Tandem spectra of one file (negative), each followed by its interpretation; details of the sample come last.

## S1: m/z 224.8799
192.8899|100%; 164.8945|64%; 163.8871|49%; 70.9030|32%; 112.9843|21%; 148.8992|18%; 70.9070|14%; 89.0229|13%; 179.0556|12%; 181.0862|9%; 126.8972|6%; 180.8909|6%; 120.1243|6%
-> Likely inorganic or metal-containing ion. Retention 20.5 min. Collision energy 21.5.

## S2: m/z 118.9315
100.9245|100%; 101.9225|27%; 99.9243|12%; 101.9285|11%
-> Likely inorganic or metal-containing ion. The spectrum may be mixed. Retention 20.5 min. Collision energy 21.5.

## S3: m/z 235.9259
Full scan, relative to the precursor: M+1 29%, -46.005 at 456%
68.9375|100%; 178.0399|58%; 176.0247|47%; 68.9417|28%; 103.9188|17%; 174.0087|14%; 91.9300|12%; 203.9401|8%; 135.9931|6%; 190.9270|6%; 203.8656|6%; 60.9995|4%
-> Likely inorganic or metal-containing ion. This scan alone may not settle the call. Retention 20.5 min. Collision energy 21.5.

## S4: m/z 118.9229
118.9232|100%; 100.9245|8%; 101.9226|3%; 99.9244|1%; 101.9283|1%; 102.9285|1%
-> Likely inorganic or metal-containing ion. The spectrum may be mixed. Retention 20.5 min. Collision energy 21.5.

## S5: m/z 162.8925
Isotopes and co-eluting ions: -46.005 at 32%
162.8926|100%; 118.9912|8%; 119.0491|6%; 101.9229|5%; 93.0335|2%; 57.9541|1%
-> Likely inorganic or metal-containing ion. This scan alone may not settle the call. Retention 20.5 min. Collision energy 21.5.

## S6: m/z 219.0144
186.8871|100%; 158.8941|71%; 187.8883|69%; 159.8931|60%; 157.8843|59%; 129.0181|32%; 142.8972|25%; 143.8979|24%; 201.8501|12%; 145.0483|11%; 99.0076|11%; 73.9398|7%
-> Likely inorganic or metal-containing ion. The spectrum may be mixed. Retention 20.6 min. Collision energy 21.5.

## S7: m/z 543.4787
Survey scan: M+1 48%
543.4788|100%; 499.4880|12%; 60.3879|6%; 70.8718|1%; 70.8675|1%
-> Composition C36H63O3-; not identified further. This scan alone may not settle the call. Retention 20.6 min. Collision energy 21.5.
Peak assignments: m/z 499.4880 C35H63O- (CO2 lost) | m/z 543.4788 C36H63O3- precursor

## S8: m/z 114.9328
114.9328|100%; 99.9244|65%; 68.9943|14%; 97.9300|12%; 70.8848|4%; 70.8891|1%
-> Likely inorganic or metal-containing ion. This scan alone may not settle the call. Retention 20.6 min. Collision energy 21.5.

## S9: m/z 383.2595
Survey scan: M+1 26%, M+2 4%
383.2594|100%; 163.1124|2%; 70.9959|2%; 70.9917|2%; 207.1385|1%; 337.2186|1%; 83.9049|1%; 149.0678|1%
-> C25H35O3-; most likely C25H36O3 as [M-H]-. No structure assigned. Retention 20.6 min. Collision energy 21.5.

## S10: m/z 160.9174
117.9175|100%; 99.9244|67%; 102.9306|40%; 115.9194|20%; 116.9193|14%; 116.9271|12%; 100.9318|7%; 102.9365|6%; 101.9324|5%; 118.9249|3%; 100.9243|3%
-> Likely inorganic or metal-containing ion. The spectrum may be mixed. Retention 20.6 min. Collision energy 21.5.

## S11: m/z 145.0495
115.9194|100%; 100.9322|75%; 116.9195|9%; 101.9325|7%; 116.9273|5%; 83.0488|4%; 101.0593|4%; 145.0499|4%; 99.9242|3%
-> Likely inorganic or metal-containing ion. The spectrum may be mixed. Retention 20.6 min. Collision energy 21.5.

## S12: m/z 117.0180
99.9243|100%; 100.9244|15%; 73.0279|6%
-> Likely inorganic or metal-containing ion. The spectrum may be mixed. Retention 20.6 min. Collision energy 21.5.

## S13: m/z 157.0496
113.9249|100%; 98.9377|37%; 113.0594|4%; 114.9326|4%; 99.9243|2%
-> Likely inorganic or metal-containing ion. The spectrum may be mixed. Retention 20.6 min. Collision energy 21.5.

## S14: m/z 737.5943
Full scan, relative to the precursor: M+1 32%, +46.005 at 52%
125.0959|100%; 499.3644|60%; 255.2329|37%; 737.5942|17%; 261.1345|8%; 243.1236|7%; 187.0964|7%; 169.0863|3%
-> Composition C44H81O8-; not identified further. Retention 20.6 min. Collision energy 21.5.

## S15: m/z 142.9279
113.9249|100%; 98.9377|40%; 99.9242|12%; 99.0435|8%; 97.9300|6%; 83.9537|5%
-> Likely inorganic or metal-containing ion. Retention 20.6 min. Collision energy 21.5.

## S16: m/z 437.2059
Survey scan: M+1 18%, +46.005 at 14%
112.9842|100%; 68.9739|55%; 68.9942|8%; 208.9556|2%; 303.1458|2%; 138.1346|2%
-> Best ion formula, uncertain: C23H30N2NaO5-. Another ion of the same compound would help confirm this. Retention 20.6 min. Collision energy 21.5.

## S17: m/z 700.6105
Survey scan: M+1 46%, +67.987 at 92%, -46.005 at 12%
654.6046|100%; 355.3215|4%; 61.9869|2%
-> Best ion formula, uncertain: C41H82NO7-. Retention 20.6 min. Collision energy 21.5.
Peak assignments: m/z 654.6046 C40H80NO5- (CH2O2 lost)

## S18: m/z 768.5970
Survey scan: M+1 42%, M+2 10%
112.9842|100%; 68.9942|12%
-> Best ion formula, uncertain: C42H83NNaO9-. Another ion of the same compound would help confirm this. Retention 20.6 min. Collision energy 21.5.

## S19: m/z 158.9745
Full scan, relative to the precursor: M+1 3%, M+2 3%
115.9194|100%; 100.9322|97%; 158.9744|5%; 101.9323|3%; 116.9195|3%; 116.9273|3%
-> Likely inorganic or metal-containing ion. Retention 20.6 min. Collision energy 21.5.

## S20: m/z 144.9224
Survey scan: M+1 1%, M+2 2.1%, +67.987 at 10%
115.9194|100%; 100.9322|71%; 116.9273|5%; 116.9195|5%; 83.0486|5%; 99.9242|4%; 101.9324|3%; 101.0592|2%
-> Likely inorganic or metal-containing ion. Retention 20.6 min. Collision energy 21.5.

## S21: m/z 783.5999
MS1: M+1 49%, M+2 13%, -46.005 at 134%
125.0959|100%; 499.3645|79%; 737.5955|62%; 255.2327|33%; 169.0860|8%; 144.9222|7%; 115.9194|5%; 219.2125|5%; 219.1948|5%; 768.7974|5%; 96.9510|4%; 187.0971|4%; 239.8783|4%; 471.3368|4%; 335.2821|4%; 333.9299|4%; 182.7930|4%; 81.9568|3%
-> Best ion formula, uncertain: C45H83O10-. Likely class: Glycerolipids. Another ion of the same compound would help confirm this. Retention 20.6 min. Collision energy 21.5.
Peak assignments: m/z 187.0971 C9H15O4- | m/z 219.2125 C16H27- | m/z 255.2327 C16H31O2- | m/z 499.3645 C28H51O7- | m/z 737.5955 C44H81O8- (CH2O2 lost)

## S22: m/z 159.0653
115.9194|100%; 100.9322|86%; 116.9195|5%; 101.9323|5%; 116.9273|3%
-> Likely inorganic or metal-containing ion. The spectrum may be mixed. Retention 20.6 min. Collision energy 21.5.

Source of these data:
Species: Solanum lycopersicum
Acquired on: Thermo Q Exactive Plus Orbitrap
Sample: material: roots; strain: Moneymaker; extract: isopropanol/chloroform/methanol lipid extraction; treatment: hypoxia (48 h waterlogging); method: C30 reversed phase, negative mode
Title: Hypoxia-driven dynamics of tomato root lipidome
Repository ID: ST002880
